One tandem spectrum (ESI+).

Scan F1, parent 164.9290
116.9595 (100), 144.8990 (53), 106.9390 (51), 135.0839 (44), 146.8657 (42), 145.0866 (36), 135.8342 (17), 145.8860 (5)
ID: Reads as inorganic or metal-containing ion. (p = 0.65). Elutes at 161 s.

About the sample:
Organism or sample type: Fungi
Mass spectrometer: amaZon X
Preparation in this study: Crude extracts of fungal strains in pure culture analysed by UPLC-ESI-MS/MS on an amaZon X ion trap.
Sample metadata: setting: root endosphere isolate; method: UPLC-ESI-MS/MS, amaZon X; material: crude extract of pure fungal culture
Title: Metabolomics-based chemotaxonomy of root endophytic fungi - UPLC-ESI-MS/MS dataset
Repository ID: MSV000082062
